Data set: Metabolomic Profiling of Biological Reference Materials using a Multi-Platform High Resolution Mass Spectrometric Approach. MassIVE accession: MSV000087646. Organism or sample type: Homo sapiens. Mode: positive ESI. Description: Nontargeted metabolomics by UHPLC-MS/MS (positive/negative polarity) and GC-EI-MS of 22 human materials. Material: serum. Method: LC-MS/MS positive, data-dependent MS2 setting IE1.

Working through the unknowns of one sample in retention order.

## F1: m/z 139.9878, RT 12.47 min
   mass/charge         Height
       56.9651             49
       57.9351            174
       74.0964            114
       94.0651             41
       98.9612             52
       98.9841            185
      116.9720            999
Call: Likely inorganic or metal-containing ion. Confidence 0.80.

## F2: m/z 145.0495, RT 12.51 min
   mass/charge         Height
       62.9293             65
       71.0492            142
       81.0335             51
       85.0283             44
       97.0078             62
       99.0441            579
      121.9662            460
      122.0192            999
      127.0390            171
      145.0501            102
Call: Ion formula C6H9O4+; adduct and structure open. Possibly formed in the source. Much of the strong signal is not assigned to this ion.

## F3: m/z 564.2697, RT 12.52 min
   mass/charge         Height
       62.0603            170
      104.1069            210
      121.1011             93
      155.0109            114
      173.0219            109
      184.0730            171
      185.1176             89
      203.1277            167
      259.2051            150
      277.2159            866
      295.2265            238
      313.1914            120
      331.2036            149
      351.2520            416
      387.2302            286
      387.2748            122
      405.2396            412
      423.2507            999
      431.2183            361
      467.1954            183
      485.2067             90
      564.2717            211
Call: Mass differences fit C2H8NO4P to 423.2507. Fragments with one fitting formula: 121.1011 C9H13+, 104.1069 C5H14NO+, 62.0603 C2H8NO+. Ranked ion formulas (unconfirmed): C31H38N3O7+ (score 0.25, explains 93%).

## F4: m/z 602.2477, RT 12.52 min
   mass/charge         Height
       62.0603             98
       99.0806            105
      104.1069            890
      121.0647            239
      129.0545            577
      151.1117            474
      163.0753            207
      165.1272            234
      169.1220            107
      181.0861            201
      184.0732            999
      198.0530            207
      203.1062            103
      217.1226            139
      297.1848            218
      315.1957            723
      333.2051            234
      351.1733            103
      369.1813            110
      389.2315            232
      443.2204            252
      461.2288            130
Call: Mass differences fit C2H8NO4P to 461.2288. Fragments with one fitting formula: 169.1220 C10H17O2+, 165.1272 C11H17O+, 151.1117 C10H15O+, 129.0545 C6H9O3+, 121.0647 C8H9O+, 104.1069 C5H14NO+, 99.0806 C6H11O+, 62.0603 C2H8NO+.

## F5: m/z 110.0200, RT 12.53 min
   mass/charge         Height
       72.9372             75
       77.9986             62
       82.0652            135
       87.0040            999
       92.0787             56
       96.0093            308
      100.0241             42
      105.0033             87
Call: Probably not a sample metabolite as such: magnesium adduct ion, MgC2H4N3O+. Confidence 0.92.

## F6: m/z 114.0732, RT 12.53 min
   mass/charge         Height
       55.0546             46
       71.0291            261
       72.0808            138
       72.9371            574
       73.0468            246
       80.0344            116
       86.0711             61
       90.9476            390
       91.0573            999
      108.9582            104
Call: No confident match or formula.

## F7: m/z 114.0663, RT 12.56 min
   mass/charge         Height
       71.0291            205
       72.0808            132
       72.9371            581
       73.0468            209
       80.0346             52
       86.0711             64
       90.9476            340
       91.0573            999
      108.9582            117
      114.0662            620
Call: Best ion formula, uncertain: C4H8N3O+. The call may need more than this one scan. Much of the strong signal is not assigned to this ion.

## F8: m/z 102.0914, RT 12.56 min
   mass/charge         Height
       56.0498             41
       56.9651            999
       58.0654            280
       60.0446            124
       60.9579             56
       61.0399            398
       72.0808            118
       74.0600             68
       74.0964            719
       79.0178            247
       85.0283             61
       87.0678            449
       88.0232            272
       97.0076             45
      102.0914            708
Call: Ion formula C5H12NO+; adduct and structure open.
